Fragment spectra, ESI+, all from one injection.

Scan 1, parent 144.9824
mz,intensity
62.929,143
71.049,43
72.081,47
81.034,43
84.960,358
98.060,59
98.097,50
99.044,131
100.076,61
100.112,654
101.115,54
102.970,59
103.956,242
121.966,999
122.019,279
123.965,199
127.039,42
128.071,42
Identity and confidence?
Likely inorganic or metal-containing ion. This scan alone may not settle the call. Eluted at 4.4 min.

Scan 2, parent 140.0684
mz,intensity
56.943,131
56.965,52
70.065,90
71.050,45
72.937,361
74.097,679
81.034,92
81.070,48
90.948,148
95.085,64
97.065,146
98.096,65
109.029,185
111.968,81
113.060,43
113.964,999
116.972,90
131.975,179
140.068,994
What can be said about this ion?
Low-mass fragments fit 70.065 C4H8N+. Eluted at 4.4 min.

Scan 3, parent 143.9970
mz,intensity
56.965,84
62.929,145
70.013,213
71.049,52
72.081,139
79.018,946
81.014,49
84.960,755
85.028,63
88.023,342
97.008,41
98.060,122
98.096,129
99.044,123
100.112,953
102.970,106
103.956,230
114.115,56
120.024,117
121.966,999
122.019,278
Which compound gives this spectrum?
Low-mass fragments fit 79.018 C5H3O+. Eluted at 4.4 min.

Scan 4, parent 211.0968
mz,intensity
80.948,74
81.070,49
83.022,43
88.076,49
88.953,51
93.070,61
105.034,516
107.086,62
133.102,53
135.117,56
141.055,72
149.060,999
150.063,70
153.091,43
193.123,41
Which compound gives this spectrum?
Ion C11H15O4+, likely [M+H]+ of C11H14O4; structure open. Likely class: Benzene and substituted derivatives. Eluted at 4.4 min.
Ranked candidates for C11H14O4 [M+H]+: 38% 2-(2-Hydroxyethoxy)ethyl benzoate, O=C(OCCOCCO)c1ccccc1 | 5% 2-(methoxymethoxy)ethyl benzoate, COCOCCOC(=O)c1ccccc1 | 57% not listed

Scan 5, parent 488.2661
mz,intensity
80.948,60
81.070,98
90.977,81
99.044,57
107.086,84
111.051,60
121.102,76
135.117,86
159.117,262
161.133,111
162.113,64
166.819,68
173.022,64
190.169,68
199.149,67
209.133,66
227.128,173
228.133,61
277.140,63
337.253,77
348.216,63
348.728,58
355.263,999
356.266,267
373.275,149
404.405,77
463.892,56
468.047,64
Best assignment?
Low-mass fragments fit 161.133 C12H17+, 159.117 C12H15+, 81.070 C6H9+. Eluted at 4.4 min.

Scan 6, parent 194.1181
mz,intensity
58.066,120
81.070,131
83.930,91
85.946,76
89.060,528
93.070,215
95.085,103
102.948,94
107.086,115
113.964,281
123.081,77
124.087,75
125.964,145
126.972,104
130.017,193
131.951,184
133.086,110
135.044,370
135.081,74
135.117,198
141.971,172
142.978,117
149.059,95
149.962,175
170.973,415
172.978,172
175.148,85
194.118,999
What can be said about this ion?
Mass differences fit C2H7N to 149.059, C3H9N to 135.044. The ion is C11H16NO2+. This scan alone may not settle the call. Eluted at 4.4 min.

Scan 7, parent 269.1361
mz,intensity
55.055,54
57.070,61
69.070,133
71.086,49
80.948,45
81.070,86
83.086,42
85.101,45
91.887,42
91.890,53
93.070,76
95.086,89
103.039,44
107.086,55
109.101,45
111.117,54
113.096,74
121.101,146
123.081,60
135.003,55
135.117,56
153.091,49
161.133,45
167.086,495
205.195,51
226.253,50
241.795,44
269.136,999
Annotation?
The ion is C12H22NaO5+. This ion alone may not settle the call. Eluted at 4.5 min.

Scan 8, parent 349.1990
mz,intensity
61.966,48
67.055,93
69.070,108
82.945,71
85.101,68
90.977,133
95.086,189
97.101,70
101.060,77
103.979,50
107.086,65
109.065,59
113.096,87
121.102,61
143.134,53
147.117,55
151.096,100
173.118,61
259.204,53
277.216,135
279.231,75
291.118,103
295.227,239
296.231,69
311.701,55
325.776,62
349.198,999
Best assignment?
Ion C18H30NaO5+, likely [M+Na]+ of C18H30O5; structure open. This scan alone may not settle the call. Eluted at 4.5 min.

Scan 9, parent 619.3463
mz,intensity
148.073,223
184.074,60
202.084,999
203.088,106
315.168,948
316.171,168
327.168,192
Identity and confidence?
[M+Na]+ of C33H48N4O6, probably Stercobilinogen, CCC1C(=O)NC(Cc2[nH]c(Cc3[nH]c(CC4NC(=O)C(C)C4CC)c(C)c3CCC(=O)O)c(CCC(=O)O)c2C)C1C. Eluted at 4.5 min.
Ranked candidates for C33H48N4O6 [M+Na]+: 77% Stercobilinogen, CCC1C(=O)NC(Cc2[nH]c(Cc3[nH]c(CC4NC(=O)C(C)C4CC)c(C)c3CCC(=O)O)c(CCC(=O)O)c2C)C1C | 23% not listed

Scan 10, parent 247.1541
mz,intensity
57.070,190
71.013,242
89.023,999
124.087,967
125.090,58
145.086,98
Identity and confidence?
[M+H]+ of C12H22O5; best candidate, uncertain: dibutyl (s)-malate, CCCCOC(=O)CC(O)C(=O)OCCCC. Eluted at 4.5 min.
Ranked candidates for C12H22O5 [M+H]+: 67% dibutyl (s)-malate, CCCCOC(=O)CC(O)C(=O)OCCCC | 33% not listed

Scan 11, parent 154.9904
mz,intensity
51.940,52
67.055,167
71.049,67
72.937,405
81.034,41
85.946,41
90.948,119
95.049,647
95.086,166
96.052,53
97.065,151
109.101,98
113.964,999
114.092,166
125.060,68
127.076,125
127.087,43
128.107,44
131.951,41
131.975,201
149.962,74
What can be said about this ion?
Likely iron adduct ion: FeC4H7N2O+. Eluted at 4.5 min.

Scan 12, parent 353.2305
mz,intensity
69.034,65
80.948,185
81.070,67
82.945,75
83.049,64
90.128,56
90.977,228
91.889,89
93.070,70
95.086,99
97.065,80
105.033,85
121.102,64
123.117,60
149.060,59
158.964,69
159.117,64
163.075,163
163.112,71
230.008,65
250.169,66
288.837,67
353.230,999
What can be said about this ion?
Tentative composition C18H34NaO5+. This scan alone may not settle the call. Eluted at 4.5 min.

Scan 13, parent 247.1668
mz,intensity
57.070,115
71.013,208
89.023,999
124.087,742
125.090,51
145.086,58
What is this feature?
The ion is C14H24NaO2+. This ion alone may not settle the call. Eluted at 4.5 min.

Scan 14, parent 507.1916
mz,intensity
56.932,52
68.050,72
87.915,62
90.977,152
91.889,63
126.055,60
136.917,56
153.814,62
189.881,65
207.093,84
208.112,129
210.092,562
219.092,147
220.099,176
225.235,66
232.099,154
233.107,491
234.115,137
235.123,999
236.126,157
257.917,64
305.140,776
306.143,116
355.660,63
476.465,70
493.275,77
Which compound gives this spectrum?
Low-mass fragments fit 126.055 C6H8NO2+, 68.050 C4H6N+. Eluted at 4.5 min.

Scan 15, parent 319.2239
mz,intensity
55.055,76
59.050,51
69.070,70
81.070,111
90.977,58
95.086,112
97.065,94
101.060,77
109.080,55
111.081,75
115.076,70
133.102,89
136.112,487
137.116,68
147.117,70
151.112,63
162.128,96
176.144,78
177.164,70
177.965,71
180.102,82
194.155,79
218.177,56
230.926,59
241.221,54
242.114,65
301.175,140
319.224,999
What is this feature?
The ion is C18H32NaO3+. This ion alone may not settle the call. Eluted at 4.5 min.

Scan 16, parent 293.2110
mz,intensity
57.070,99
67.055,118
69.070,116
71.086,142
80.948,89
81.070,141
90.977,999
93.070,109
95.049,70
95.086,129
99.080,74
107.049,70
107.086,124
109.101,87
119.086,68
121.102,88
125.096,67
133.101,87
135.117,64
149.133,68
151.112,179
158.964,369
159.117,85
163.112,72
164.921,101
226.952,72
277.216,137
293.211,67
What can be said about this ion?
The ion is C18H29O3+. This scan alone may not settle the call. Some main peaks are unassigned, so the spectrum may be mixed. Eluted at 4.6 min.

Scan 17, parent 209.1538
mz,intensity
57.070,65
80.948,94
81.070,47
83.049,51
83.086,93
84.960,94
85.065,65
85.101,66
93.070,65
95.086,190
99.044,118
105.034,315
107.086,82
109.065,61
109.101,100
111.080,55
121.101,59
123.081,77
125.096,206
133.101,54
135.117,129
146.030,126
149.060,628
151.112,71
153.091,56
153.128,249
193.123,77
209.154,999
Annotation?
Tentative composition C13H21O2+. Eluted at 4.6 min.

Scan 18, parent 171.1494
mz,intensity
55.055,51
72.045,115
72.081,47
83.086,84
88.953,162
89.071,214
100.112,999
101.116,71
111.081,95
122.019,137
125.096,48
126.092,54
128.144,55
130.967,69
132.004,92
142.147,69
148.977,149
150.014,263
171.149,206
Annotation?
Ion C9H19N2O+, likely [M+H]+ of C9H18N2O; structure open. Eluted at 4.6 min.

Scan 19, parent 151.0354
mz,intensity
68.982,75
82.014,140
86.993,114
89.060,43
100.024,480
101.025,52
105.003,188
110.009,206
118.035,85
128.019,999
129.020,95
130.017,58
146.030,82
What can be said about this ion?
Likely magnesium adduct ion: MgC5H7N2O2+. Eluted at 4.6 min.
